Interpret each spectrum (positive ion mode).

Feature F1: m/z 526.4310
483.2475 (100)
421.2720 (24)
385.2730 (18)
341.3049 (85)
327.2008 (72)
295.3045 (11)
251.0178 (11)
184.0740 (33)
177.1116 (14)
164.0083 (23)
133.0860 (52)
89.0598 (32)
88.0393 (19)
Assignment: Unknown. The spectrum may be mixed. Elutes at 4.8 min. Collision energy 23.

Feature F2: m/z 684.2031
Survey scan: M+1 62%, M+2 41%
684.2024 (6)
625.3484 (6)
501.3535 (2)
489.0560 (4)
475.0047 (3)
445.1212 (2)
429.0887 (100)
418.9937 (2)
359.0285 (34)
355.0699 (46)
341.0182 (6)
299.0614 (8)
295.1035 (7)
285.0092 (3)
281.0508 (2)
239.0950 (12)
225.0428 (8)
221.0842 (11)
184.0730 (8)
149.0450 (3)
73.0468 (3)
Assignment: Likely siloxane background ion. Elutes at 4.8 min. Collision energy 23.

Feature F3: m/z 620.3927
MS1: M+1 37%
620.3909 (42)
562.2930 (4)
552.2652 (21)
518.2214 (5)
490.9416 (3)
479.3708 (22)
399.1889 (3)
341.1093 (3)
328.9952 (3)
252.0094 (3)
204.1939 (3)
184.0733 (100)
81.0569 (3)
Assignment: Ion formula probably C31H59NO9P+. Elutes at 4.8 min. Collision energy 23.
Fragment ions: 184.0733 C5H15NO4P+ | 620.3909 precursor

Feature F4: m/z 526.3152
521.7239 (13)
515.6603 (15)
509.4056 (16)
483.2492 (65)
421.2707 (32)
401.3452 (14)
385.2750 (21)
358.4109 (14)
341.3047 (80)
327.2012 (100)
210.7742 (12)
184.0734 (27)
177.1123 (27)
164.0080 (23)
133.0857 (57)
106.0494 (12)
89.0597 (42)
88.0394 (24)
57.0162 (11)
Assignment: Ion formula probably C24H49NO9P+. The spectrum may be mixed. Elutes at 4.8 min. Collision energy 23.
Fragment ions: 88.0394 C3H6NO2+ | 89.0597 C4H9O2+ | 106.0494 C3H8NO3+ | 133.0857 C6H13O3+ | 177.1123 C8H17O4+ | 184.0734 C5H15NO4P+ | 341.3047 C21H41O3+ | 421.2707 C21H42O6P+

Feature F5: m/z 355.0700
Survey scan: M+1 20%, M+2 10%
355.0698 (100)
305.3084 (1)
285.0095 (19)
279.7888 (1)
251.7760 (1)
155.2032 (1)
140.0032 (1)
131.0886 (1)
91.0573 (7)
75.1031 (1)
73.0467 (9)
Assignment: Likely siloxane background ion. Elutes at 4.9 min. Collision energy 23.

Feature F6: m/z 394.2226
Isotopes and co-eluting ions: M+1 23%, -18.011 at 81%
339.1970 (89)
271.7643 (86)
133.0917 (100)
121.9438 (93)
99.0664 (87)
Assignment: Ion formula probably C21H32NO6+. This scan alone may not settle the call. Much of the strong signal is not assigned to this ion. Elutes at 4.9 min. Collision energy 23.

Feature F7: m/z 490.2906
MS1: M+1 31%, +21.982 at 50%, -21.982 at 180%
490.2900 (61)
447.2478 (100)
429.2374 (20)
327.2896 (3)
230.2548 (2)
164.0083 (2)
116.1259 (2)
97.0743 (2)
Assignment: Tentatively the lipid LPE 17:0 (C22H46NO7P, [M+Na]+). Elutes at 4.9 min. Collision energy 23.
Fragment ions: 429.2374 C20H39NaO6P+ loss of C2H7NO | 447.2478 C20H41NaO7P+ loss of C2H5N | 490.2900 precursor

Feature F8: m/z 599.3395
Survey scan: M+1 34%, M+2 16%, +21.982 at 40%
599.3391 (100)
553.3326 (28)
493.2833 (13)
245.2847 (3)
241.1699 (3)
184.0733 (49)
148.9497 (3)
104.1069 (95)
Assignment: Precursor loses CH2O2 to 553.3326. Elutes at 4.9 min. Collision energy 23.

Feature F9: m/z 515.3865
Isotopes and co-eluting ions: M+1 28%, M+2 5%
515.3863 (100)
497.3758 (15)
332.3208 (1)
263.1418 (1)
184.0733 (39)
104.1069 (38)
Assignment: Precursor loses H2O to 497.3758. Tentative formulas, best first: C28H55N2O4S+ (score 0.29, explains 95%). Elutes at 4.9 min. Collision energy 23.

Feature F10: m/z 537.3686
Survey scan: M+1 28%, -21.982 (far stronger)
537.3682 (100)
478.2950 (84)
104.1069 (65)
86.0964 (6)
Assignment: Precursor loses C3H9N to 478.2950. Elutes at 4.9 min. Collision energy 23.

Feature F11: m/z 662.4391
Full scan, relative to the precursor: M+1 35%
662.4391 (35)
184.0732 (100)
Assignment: Tentatively the lipid PS O-28:2 (C34H64NO9P, [M+H]+). Elutes at 4.9 min. Collision energy 23.
Fragment ions: 184.0732 C5H15NO4P+ | 662.4391 precursor

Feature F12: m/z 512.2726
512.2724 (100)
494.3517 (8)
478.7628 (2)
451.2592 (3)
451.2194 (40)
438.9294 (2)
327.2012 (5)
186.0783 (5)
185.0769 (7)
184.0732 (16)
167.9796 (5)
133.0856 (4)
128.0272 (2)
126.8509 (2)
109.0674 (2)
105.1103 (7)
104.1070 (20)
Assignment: No annotation. The spectrum may be mixed. Elutes at 4.9 min. Collision energy 23.

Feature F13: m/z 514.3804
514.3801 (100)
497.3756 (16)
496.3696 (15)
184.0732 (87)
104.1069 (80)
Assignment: Precursor loses H2O to 496.3696. Elutes at 4.9 min. Collision energy 23.

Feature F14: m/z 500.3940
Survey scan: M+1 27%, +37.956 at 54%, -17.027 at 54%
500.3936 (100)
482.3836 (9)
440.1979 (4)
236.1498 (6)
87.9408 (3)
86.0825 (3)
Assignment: Ion formula probably C28H54NO6+. Elutes at 4.9 min. Collision energy 23.
Fragment ions: 236.1498 C10H22NO5+ | 482.3836 C28H52NO5+ loss of H2O | 500.3936 precursor

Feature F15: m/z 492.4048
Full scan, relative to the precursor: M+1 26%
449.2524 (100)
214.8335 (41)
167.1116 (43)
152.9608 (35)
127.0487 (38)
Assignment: Ion formula probably C30H54NO4+. This scan alone may not settle the call. Elutes at 5.0 min. Collision energy 23.

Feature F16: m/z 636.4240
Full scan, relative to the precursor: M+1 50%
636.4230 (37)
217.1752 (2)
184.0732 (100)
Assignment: Ion formula probably C32H63NO9P+. This scan alone may not settle the call. Elutes at 5.0 min. Collision energy 23.
Fragment ions: 184.0732 C5H15NO4P+ | 636.4230 precursor

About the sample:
Organism: Homo sapiens
MS platform: Thermo Orbitrap Exploris 240
Treatment: mock infection
Strain: HFF-hTERT fibroblasts
Material: cultured fibroblast cells
Time: 24 hours post infection
This injection: infection status: Uninfected
Project: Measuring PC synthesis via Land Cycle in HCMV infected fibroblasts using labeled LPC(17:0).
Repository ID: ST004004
